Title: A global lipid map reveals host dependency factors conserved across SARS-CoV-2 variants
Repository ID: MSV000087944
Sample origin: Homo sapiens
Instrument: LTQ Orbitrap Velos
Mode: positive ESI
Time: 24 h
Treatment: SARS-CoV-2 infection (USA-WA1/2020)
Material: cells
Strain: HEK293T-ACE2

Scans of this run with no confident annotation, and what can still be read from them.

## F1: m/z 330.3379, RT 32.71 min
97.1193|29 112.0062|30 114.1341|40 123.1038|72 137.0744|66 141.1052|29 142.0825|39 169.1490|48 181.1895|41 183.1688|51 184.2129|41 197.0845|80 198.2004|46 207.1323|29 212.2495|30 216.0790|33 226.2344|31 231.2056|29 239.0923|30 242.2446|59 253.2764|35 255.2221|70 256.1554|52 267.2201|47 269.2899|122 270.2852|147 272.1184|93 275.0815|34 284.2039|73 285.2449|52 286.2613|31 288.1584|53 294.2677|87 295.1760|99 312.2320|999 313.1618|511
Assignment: Ion formula probably C20H44NO2+. Much of the strong signal is not assigned to this ion.

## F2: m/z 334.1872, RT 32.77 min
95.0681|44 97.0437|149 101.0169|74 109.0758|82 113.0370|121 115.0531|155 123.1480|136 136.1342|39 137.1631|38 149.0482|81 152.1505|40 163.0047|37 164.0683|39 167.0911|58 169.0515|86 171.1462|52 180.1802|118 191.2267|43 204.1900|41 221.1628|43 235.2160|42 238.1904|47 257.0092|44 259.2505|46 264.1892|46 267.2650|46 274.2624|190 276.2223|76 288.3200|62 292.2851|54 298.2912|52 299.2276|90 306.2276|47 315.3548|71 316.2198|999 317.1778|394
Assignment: Fragments with one fitting formula: 109.0758 C6H9N2+.

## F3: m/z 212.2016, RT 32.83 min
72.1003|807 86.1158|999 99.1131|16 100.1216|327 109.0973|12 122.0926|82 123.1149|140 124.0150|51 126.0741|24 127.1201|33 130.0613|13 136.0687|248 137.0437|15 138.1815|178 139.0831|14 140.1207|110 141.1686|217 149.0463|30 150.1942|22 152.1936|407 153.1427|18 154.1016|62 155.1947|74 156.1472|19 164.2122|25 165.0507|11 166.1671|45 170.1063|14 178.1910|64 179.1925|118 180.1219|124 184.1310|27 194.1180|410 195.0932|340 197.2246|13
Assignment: Ion formula probably C13H26NO+. Much of the strong signal is not assigned to this ion.

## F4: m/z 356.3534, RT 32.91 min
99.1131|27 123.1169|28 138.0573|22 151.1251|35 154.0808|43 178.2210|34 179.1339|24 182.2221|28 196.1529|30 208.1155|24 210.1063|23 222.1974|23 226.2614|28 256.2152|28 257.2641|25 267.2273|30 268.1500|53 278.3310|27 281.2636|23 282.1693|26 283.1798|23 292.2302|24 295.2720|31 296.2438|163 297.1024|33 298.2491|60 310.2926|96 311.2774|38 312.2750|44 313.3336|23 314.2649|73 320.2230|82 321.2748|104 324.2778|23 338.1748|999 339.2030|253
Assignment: Ion formula probably C22H46NO2+. Much of the strong signal is not assigned to this ion.

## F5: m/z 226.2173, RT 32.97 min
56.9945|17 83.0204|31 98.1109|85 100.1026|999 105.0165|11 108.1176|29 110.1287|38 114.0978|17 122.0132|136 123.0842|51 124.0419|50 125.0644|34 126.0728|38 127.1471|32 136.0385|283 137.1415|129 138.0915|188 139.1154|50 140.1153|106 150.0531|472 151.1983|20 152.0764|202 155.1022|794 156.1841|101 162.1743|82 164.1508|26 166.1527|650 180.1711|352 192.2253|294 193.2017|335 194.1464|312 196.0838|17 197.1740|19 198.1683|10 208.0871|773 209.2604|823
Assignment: Ion formula probably C14H28NO+. This scan alone may not settle the call. Much of the strong signal is not assigned to this ion.

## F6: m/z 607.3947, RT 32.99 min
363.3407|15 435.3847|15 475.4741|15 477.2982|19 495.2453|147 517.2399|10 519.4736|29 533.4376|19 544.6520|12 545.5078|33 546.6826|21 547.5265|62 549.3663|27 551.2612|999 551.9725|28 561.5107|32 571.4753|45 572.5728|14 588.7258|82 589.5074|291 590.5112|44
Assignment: Ion formula probably C38H56O4P+. This scan alone may not settle the call. Much of the strong signal is not assigned to this ion.

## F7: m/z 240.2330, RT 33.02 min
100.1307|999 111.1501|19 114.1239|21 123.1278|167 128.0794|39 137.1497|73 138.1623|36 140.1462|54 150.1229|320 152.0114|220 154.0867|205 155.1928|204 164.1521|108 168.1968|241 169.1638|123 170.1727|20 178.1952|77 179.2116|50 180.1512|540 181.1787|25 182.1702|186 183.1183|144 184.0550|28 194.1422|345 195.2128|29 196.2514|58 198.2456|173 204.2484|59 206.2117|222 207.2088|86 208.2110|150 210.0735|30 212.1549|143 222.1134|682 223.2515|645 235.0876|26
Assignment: Ion formula probably C15H30NO+. Much of the strong signal is not assigned to this ion.

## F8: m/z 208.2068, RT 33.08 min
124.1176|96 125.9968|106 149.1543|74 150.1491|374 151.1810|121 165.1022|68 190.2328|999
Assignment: Ion formula probably C14H26N+. This scan alone may not settle the call. Much of the strong signal is not assigned to this ion.
